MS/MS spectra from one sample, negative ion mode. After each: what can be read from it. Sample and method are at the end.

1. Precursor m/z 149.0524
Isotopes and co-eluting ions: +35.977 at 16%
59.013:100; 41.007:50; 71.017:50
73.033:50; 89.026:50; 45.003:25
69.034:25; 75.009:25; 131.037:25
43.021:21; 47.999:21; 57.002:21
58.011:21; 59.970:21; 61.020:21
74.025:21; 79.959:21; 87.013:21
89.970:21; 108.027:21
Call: Fragments with one fitting formula: 74.025 C2H4NO2-. Possible markers: 74.025 (glycinate). Observed at 4.7 min.

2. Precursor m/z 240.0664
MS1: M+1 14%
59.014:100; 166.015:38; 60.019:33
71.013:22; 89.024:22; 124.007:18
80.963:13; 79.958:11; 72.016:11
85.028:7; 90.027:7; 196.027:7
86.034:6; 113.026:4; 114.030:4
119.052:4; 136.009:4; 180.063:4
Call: Fragments with one fitting formula: 89.024 C3H5O3-, 71.013 C3H3O2-, 59.014 C2H3O2-. Possible markers: 89.024 (lactate). Observed at 4.7 min.

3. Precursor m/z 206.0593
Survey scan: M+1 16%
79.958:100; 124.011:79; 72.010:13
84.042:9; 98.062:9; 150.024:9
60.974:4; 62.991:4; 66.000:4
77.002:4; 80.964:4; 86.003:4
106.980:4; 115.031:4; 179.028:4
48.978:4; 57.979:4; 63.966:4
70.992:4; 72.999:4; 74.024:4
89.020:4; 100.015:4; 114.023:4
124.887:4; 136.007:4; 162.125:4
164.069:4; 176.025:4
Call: Fragments with one fitting formula: 72.010 C2H2NO2-. Candidate ion formulas, none certain: C6H12N3O3S-, score 0.29. Observed at 4.7 min.

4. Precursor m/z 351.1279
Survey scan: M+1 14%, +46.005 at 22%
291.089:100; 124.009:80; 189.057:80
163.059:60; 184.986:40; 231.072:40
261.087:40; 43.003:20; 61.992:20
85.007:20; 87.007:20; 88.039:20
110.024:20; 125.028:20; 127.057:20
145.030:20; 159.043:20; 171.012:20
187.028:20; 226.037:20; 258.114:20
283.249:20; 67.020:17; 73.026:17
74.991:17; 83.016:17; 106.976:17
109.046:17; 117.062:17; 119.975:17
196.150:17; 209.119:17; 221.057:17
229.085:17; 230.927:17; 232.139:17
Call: Fragments with one fitting formula: 127.057 C10H7-, 83.016 C4H3O2-. Observed at 4.7 min.

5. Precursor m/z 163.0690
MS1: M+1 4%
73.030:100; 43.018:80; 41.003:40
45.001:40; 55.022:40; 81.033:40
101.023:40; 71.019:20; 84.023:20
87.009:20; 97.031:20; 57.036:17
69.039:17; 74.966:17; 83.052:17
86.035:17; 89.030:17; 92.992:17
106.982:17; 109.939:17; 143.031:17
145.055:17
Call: Unknown. Observed at 4.7 min.

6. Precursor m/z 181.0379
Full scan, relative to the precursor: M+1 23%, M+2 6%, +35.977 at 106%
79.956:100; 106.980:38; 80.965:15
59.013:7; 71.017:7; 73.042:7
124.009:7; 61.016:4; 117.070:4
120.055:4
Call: Fragments with one fitting formula: 73.042 C2H5N2O-, 59.013 C2H3O2-. Observed at 4.7 min.

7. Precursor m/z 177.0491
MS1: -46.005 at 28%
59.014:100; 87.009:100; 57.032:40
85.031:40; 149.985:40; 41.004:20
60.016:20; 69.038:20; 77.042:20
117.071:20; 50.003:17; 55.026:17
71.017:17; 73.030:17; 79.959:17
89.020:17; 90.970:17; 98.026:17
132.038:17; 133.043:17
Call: Unknown. Observed at 4.8 min.

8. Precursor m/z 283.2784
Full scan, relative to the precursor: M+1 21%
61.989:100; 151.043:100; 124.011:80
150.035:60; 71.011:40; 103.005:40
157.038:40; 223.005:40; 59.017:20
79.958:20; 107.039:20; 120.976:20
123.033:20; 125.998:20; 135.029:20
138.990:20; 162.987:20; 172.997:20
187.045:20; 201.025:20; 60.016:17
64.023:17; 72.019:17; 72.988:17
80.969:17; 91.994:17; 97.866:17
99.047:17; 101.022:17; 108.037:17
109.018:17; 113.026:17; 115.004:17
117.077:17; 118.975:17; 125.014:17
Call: No annotation. Observed at 4.7 min.

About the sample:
Organism or sample type: Haliotis discus hannai
MS platform: ABI Sciex 5600 TripleTOF
This injection: material: hepatopancreas; treatment: 31 °C acute heat for 3 hours; method: negative ion mode, HILIC; acclimation: 30 °C for 62 days; heat exposure: group H exposure to 31°C for 3hours; chromatography: HILIC; Acquity UPLC BEH Amide (100 x 2.1mm, 1.7µm)
Data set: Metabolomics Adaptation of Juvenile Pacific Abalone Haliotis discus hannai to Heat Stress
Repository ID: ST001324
